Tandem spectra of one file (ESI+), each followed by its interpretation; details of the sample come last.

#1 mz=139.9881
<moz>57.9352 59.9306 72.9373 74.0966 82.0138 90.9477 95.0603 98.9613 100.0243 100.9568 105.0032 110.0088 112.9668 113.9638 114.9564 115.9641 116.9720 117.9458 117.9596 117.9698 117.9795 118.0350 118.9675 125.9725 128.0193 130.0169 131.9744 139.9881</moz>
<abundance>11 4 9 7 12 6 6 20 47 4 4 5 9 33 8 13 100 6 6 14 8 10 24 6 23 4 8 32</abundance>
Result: Likely inorganic or metal-containing ion. Confidence 0.80. RT = 0.2 min

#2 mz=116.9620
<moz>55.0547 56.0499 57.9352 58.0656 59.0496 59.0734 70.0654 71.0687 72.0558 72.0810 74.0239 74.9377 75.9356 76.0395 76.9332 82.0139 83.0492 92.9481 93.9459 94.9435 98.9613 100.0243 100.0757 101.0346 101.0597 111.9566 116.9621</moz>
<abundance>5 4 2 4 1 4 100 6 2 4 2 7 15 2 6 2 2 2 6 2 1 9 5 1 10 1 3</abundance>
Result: Likely inorganic or metal-containing ion. A better scan would help confirm this. Confidence 0.78. RT = 0.2 min

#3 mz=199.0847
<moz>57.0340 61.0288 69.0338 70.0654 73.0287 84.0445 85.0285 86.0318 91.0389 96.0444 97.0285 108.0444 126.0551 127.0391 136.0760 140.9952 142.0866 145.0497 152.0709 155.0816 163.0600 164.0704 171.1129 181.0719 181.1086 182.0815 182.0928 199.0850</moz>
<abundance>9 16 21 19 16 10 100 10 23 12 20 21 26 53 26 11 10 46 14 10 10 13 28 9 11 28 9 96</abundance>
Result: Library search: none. No formula scored well. Low-mass fragments fit 145.0497 C6H9O4+, 136.0760 C8H10NO+, 127.0391 C6H7O3+, 126.0551 C6H8NO2+, 108.0444 C6H6NO+, 91.0389 C3H7O3+, 70.0654 C4H8N+, 69.0338 C4H5O+. Commonly read as 136.0760 (tyrosine immonium), 70.0654 (proline immonium), though other structures fit. RT = 0.2 min

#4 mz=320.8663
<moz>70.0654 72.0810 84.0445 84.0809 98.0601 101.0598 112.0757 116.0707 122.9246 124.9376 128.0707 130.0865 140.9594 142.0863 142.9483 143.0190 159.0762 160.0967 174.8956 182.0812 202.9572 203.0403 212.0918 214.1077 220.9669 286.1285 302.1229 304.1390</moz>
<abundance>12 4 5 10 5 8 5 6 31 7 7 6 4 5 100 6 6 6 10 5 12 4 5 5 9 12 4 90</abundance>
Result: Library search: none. No formula scored well. Low-mass fragments fit 116.0707 C5H10NO2+, 112.0757 C6H10NO+, 101.0598 C5H9O2+, 84.0809 C5H10N+, 70.0654 C4H8N+. RT = 0.3 min

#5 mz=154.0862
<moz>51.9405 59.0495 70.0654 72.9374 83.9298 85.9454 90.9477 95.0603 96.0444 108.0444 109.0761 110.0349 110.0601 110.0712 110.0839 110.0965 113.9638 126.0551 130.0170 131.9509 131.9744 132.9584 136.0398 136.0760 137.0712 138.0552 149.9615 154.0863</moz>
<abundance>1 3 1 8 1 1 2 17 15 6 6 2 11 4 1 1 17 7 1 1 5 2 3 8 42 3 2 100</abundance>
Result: Tentative composition C8H12NO2+. RT = 0.3 min

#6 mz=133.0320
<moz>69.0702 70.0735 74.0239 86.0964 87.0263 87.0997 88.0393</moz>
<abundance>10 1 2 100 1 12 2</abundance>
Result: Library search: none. No formula scored well. Low-mass fragments fit 69.0702 C5H9+. RT = 0.3 min

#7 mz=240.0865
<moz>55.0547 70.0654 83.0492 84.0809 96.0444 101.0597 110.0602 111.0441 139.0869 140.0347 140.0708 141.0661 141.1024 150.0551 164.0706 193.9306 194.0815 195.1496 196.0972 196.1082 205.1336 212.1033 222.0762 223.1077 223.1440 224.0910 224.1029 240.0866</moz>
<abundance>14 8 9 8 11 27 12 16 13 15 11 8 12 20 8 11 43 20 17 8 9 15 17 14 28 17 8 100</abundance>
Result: Ion C11H14NO5+, likely [M+H]+ of C11H13NO5; structure open. Confidence 0.72. RT = 0.4 min

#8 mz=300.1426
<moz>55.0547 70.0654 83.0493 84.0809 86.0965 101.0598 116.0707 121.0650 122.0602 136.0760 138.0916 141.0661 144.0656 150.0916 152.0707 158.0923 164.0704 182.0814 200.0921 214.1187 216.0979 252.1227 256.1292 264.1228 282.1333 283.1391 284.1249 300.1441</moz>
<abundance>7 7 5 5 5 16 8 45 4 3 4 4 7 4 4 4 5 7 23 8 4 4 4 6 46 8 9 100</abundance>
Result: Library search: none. No formula scored well. Precursor loses H2O to 282.1333, 2 H2O to 264.1228. Low-mass fragments fit 144.0656 C6H10NO3+, 121.0650 C8H9O+, 116.0707 C5H10NO2+, 101.0598 C5H9O2+, 86.0965 C5H12N+, 83.0493 C5H7O+, 70.0654 C4H8N+, 55.0547 C4H7+. Commonly read as 70.0654 (proline immonium), though other structures fit. RT = 0.4 min

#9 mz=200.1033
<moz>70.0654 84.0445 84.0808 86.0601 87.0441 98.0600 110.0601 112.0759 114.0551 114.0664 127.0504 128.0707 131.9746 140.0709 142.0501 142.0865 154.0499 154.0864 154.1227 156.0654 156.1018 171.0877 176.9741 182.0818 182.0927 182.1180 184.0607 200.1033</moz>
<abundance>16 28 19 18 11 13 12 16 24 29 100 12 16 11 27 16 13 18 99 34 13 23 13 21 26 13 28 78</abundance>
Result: Tentative composition C8H14N3O3+. Confidence 0.81. RT = 0.4 min

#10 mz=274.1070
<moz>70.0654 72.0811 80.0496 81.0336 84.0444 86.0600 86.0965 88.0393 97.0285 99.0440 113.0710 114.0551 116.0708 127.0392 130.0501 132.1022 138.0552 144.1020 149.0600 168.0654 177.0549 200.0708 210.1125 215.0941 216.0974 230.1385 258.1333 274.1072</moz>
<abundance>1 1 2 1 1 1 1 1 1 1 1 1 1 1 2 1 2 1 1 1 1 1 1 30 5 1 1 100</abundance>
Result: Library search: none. Formula candidates: C15H16NO4+ (80% of fragment height). If right, neutral C15H15NO4, [M+H]+. Low-mass fragments fit 138.0552 C7H8NO2+, 130.0501 C5H8NO3+, 80.0496 C5H6N+. RT = 0.4 min

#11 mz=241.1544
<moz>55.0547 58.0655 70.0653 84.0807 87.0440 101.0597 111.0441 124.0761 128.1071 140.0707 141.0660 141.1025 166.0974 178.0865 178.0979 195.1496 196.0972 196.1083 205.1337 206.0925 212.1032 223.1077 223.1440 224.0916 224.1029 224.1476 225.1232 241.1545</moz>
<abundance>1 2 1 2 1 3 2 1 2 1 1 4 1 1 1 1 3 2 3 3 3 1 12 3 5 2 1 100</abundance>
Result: Tentative composition C12H21N2O3+. Confidence 0.81. RT = 0.4 min

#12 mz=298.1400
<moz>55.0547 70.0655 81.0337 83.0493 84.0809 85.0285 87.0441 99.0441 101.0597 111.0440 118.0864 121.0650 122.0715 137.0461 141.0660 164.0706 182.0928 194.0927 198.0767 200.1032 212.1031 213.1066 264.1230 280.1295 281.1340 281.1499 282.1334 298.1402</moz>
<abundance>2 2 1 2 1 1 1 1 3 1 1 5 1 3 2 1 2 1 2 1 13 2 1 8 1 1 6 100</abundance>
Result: Tentative composition C13H20N3O5+. This ion alone may not settle the call. Confidence 0.52. RT = 0.4 min

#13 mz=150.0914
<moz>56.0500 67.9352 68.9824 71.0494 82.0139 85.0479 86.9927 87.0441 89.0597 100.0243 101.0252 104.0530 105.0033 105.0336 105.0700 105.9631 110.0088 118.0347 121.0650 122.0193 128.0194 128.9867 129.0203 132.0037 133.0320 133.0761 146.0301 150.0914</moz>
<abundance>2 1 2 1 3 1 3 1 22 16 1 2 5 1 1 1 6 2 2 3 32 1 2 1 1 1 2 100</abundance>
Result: Ion formula C9H12NO+; adduct and structure open. This ion alone may not settle the call. RT = 0.4 min

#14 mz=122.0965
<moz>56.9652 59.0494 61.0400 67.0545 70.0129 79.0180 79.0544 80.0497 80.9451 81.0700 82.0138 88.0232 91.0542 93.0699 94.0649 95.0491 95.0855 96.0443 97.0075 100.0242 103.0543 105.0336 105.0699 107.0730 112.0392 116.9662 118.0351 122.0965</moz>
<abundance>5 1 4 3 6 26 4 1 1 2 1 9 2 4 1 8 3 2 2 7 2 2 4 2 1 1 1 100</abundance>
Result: Ion formula C8H12N+; adduct and structure open. A better scan would help confirm this. RT = 0.4 min

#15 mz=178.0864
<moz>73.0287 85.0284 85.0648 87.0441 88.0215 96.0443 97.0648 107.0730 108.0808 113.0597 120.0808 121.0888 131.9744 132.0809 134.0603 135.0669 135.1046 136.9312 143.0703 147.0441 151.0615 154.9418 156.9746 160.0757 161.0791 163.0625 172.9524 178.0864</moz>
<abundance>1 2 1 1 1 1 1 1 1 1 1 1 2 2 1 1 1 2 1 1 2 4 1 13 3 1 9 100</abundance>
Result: Ion formula C10H12NO2+; adduct and structure open. RT = 0.5 min

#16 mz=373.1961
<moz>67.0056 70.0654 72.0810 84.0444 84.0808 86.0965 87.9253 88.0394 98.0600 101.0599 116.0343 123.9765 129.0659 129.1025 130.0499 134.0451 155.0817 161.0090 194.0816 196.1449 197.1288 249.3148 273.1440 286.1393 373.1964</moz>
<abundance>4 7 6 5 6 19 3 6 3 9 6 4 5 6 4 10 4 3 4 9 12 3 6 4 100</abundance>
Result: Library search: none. No formula scored well. Low-mass fragments fit 129.1025 C6H13N2O+, 116.0343 C4H6NO3+, 101.0599 C5H9O2+, 88.0394 C3H6NO2+, 86.0965 C5H12N+, 84.0808 C5H10N+, 72.0810 C4H10N+, 70.0654 C4H8N+. Commonly read as 86.0965 (leucine or isoleucine immonium), 84.0808 (lysine or pipecolate immonium), 70.0654 (proline immonium), though other structures fit. RT = 0.5 min

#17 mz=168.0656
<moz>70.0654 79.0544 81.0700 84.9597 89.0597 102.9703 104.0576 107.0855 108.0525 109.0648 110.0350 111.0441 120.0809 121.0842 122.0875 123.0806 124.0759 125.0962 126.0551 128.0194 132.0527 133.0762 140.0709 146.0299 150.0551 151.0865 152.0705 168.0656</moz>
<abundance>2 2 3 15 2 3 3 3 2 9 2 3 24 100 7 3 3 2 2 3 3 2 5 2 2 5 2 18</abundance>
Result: Tentative composition C8H10NO3+. A better scan would help confirm this. Much of the strong signal is not assigned to this ion. RT = 0.5 min

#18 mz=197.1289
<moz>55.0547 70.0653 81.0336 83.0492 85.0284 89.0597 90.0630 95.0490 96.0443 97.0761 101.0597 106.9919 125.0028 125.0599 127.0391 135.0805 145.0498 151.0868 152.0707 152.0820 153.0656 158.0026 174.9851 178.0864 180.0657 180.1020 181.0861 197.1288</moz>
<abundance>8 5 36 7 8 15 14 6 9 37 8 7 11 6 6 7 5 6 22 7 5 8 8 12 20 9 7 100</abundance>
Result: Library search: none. Formula candidates: C10H17N2O2+ (58% of fragment height). Precursor loses NH3 to 180.1020, C2H7N to 152.0707, C2H6O to 151.0868. Low-mass fragments fit 152.0707 C8H10NO2+, 101.0597 C5H9O2+, 97.0761 C5H9N2+, 96.0443 C5H6NO+, 89.0597 C4H9O2+, 85.0284 C4H5O2+, 81.0336 C5H5O+, 55.0547 C4H7+. Commonly read as 89.0597 (polyethylene glycol unit), though other structures fit. RT = 0.5 min

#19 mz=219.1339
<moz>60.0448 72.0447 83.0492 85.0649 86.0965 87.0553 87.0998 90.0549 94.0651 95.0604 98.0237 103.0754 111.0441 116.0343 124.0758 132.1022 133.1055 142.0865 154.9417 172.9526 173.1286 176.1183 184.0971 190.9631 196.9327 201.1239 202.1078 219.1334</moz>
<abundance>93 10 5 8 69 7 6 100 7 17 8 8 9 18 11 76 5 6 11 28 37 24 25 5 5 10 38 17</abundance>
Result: [M+H]+ of C9H18N2O4; a weak lead is Serylleucine, CC(C)CC(NC(=O)C(N)CO)C(=O)O or something close to it. Likely class: Carboxylic acids and derivatives. Confidence 0.63. RT = 0.6 min.
Ranked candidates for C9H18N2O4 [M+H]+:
Serylleucine, CC(C)CC(NC(=O)C(N)CO)C(=O)O, p=19%
Ser-Ile, CCC(C)C(NC(=O)C(N)CO)C(=O)O, p=19%
none of these, p=62%
